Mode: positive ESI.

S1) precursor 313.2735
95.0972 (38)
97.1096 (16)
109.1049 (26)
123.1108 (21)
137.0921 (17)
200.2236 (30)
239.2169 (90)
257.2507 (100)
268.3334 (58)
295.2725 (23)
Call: The ion is C19H37O3+. A better scan would help confirm this. Retention 1481 s.

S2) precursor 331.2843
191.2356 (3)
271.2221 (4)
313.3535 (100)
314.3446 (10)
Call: Tentative composition C19H39O4+. This ion alone may not settle the call. Much of the strong signal is not assigned to this ion. Retention 1484 s.

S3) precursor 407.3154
95.0855 (11) "C7H11+"
121.1011 (24) "C9H13+"
135.1167 (13) "C10H15+"
203.1790 (23) "C15H23+"
217.1948 (16) "C16H25+ loss of C9H18O4"
297.2576 (20) "C22H33+ loss of C3H10O4"
315.2680 (100) "C22H35O+ loss of C3H8O3"
333.2783 (23) "C22H37O2+ loss of C3H6O2"
389.3511 (11)
407.3154 (83) "C25H43O4+ (precursor)"
Call: Likely formula C25H42O4 ([M+H]+, ion C25H43O4+). (p = 0.97). Retention 1493 s.

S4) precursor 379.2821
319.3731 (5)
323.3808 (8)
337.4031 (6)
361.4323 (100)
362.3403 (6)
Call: The ion is C21H40NaO4+. This ion alone may not settle the call. Retention 1498 s.

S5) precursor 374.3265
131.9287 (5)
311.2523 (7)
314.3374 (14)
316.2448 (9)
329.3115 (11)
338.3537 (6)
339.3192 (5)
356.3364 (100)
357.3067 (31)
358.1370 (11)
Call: The ion is C21H44NO4+. A better scan would help confirm this. Much of the strong signal is not assigned to this ion. Retention 1502 s.

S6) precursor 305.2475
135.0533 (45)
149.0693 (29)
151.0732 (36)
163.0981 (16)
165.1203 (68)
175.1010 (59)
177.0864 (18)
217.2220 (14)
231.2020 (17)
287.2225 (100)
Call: The ion is C20H33O2+. A better scan would help confirm this. Much of the strong signal is not assigned to this ion. Retention 1512 s.

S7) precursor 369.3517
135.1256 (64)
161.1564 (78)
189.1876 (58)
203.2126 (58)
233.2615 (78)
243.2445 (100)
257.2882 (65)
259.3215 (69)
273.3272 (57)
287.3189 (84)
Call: The ion is C27H45+. A better scan would help confirm this. Much of the strong signal is not assigned to this ion. Retention 1532 s.

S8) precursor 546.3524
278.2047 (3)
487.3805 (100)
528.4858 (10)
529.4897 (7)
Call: The ion is C26H54NNaO7P+. A better scan would help confirm this. Retention 1537 s.

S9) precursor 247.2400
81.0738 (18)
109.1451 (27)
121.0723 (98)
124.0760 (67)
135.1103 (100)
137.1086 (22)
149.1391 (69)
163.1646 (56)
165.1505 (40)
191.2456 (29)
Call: The ion is C18H31+. A better scan would help confirm this. Much of the strong signal is not assigned to this ion. Retention 1541 s.

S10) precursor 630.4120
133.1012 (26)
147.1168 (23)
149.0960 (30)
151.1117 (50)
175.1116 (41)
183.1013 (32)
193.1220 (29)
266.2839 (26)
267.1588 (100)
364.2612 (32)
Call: Small ions: 147.1168 C11H15+, 133.1012 C10H13+. Ranked ion formulas (unconfirmed): C33H61NO8P+ (100% of fragment height). Retention 1547 s.

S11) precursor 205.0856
97.9516 (27)
99.8686 (26)
100.0782 (28)
107.0846 (32) "C8H11+ loss of C4H2O3"
121.1014 (100) "C9H13+ loss of C3O3"
135.0801 (54) "C9H11O+ loss of C3H2O2"
135.1170 (72)
175.0317 (24)
177.0896 (29) "C11H13O2+ loss of CO"
195.0817 (30)
Call: Tentative composition C12H13O3+. (p = 0.71). Retention 1551 s.
Chance of each structure for C12H12O3 [M+H]+: 3,5,6-trimethylbenzene-1,2,4-tricarbaldehyde, Cc1c(C)c(C=O)c(C=O)c(C)c1C=O 9%; 2,4,6-trimethylbenzene-1,3,5-tricarbaldehyde, Cc1c(C=O)c(C)c(C=O)c(C)c1C=O 4%; something else 87%

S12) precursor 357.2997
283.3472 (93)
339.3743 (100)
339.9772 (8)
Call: The ion is C21H41O4+. A better scan would help confirm this. Much of the strong signal is not assigned to this ion. Retention 1554 s.

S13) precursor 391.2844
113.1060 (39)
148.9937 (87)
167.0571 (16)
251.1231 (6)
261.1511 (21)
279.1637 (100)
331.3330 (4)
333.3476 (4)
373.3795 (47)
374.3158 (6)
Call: Tentative composition C24H39O4+. Much of the strong signal is not assigned to this ion. Retention 1568 s.

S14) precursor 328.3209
97.1013 (3)
215.2197 (5)
254.2476 (3)
267.2681 (21) "C18H35O+ loss of C2H7NO"
286.3106 (4)
300.3270 (3)
310.3102 (100) "C20H40NO+ loss of H2O"
328.3242 (30) "C20H42NO2+ (precursor)"
Call: Tentatively NAE 18:0, CCCCCCCCCCCCCCCCCC(=O)NCCO or a related isomer (C20H41NO2, [M+H]+). (p = 0.56). Retention 1570 s.
Chance of each structure for C20H41NO2 [M+H]+: NAE 18:0, CCCCCCCCCCCCCCCCCC(=O)NCCO 34%; N-(hydroxymethyl)-N-methyloctadecanamide, CCCCCCCCCCCCCCCCCC(=O)N(C)CO 7%; something else 59%

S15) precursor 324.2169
151.1951 (4)
180.2207 (4)
249.3033 (5)
264.2297 (7)
265.3052 (8)
267.2454 (4)
279.1607 (100) "C16H23O4+ loss of C2H7N"
289.3631 (4)
306.3291 (57)
307.2742 (27)
Call: Tentative composition C18H30NO4+. A better scan would help confirm this. (p = 0.74). Retention 1577 s.

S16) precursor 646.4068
123.0804 (11) "C8H11O+"
137.0960 (6) "C9H13O+"
165.0908 (46) "C10H13O2+"
183.1013 (20) "C10H15O3+"
184.0731 (14) "C5H15NO4P+"
239.1274 (21) "C13H19O4+"
267.2682 (5) "C18H35O+"
341.3050 (63) "C21H41O3+"
395.3152 (45) "C24H43O4+"
505.3879 (100) "C31H53O5+ loss of C2H8NO4P"
Call: Tentative composition C33H61NO9P+. (p = 0.77). Retention 1578 s.

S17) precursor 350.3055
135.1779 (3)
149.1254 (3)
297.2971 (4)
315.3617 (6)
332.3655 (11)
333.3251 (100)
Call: The ion is C22H40NO2+. A better scan would help confirm this. Much of the strong signal is not assigned to this ion. Retention 1597 s.

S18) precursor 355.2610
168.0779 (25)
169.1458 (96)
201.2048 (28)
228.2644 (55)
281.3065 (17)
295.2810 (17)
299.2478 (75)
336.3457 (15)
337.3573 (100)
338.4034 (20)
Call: Tentative composition C22H36NaO2+. This ion alone may not settle the call. Retention 1599 s.

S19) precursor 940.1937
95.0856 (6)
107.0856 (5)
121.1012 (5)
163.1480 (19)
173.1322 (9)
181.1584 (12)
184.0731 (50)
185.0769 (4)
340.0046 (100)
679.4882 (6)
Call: Small ions: 173.1322 C13H17+, 163.1480 C12H19+, 121.1012 C9H13+, 95.0856 C7H11+. Retention 1614 s.

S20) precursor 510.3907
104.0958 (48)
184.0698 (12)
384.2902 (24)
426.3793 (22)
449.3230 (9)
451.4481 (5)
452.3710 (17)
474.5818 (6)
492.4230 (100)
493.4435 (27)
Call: The ion is C26H57NO6P+. A better scan would help confirm this. Retention 1618 s.

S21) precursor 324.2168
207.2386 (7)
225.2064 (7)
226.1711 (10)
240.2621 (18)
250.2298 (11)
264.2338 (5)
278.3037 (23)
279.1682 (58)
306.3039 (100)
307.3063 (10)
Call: Tentative composition C18H30NO4+. A better scan would help confirm this. Much of the strong signal is not assigned to this ion. Retention 1639 s.

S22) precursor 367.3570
95.0856 (64) "C7H11+"
97.1012 (53) "C7H13+"
109.1012 (100) "C8H13+"
111.1169 (58) "C8H15+"
123.1169 (90) "C9H15+"
137.1325 (48) "C10H17+"
149.1325 (22) "C11H17+"
151.1479 (44) "C11H19+"
165.1636 (29) "C12H21+"
322.3102 (70)
Call: Likely formula C24H46O2 ([M+H]+, ion C24H47O2+). A better scan would help confirm this. (p = 0.85). Retention 1645 s.

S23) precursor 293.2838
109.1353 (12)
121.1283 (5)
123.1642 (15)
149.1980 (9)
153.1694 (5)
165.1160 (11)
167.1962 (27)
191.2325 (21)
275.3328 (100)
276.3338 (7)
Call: The ion is C20H37O+. A better scan would help confirm this. Much of the strong signal is not assigned to this ion. Retention 1657 s.

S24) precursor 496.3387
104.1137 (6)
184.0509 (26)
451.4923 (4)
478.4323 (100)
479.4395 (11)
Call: The ion is C24H51NO7P+. A better scan would help confirm this. Much of the strong signal is not assigned to this ion. Retention 1684 s.

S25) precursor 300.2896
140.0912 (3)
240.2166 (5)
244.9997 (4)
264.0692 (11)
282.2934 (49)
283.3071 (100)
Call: The ion is C18H38NO2+. Much of the strong signal is not assigned to this ion. Retention 1685 s.

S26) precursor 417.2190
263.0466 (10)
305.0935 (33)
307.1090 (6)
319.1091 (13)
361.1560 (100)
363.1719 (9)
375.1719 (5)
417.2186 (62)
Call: Losses from the precursor: C4H8 to 361.1560. Ranked ion formulas (unconfirmed): C24H34O4P+ (100% of fragment height). Retention 1707 s.

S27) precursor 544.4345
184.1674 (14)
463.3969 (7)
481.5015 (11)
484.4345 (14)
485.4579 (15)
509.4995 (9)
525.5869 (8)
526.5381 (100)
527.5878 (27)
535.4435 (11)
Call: Tentative composition C34H58NO4+. A better scan would help confirm this. Retention 1727 s.

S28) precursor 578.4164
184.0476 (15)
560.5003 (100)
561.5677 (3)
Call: Tentative composition C30H61NO7P+. Much of the strong signal is not assigned to this ion. Retention 1756 s.

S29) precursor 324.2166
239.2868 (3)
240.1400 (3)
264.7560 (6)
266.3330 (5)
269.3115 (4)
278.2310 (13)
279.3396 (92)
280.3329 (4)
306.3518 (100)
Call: Tentative composition C18H30NO4+. A better scan would help confirm this. Much of the strong signal is not assigned to this ion. Retention 1765 s.

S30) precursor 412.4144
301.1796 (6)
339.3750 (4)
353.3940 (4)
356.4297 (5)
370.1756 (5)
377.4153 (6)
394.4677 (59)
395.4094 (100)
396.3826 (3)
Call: Tentative composition C26H54NO2+. (p = 0.79). Retention 1766 s.

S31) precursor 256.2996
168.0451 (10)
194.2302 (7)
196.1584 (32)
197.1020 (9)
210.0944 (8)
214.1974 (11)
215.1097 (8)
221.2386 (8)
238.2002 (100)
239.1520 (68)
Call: Tentative composition C17H38N+. Much of the strong signal is not assigned to this ion. Retention 1773 s.

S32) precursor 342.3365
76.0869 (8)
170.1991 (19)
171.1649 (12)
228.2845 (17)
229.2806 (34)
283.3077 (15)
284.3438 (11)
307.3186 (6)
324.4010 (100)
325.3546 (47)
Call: Tentative composition C21H44NO2+. Much of the strong signal is not assigned to this ion. Retention 1791 s.

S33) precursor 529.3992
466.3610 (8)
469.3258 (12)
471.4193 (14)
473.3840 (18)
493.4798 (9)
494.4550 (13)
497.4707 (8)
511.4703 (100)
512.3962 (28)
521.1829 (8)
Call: Tentative composition C32H53N2O4+. Retention 1799 s.

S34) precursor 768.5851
184.0731 (18) "C9H12O4+•"
199.1688 (100) "C12H23O2+"
227.2001 (100) "C14H27O2+"
Call: Tentatively CCCCCCCCCCCC(=O)OCCOCCOCCOCCOCCOCCOCCOCCOCCOC(=O)CCCCCCCCC or a related isomer (C40H78O12, [M+NH4]+). A better scan would help confirm this. (p = 0.58). Retention 1804 s.
Chance of each structure for C40H78O12 [M+NH4]+: CCCCCCCCCCCC(=O)OCCOCCOCCOCCOCCOCCOCCOCCOCCOC(=O)CCCCCCCCC 58%; something else 42%

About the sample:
Sample origin: Mus musculus; MERS coronavirus
Instrument: LTQ Orbitrap Velos
Run details: method: lipidomics LC-MS/MS positive mode, LTQ Orbitrap Velos, HSS T3; treatment: icMERS-CoV MA1 infection, 5x10^6 pfu; dose: 5x10^6 pfu; time: day 4; strain: C57BL/6J-hDPP4; material: lung
Dataset: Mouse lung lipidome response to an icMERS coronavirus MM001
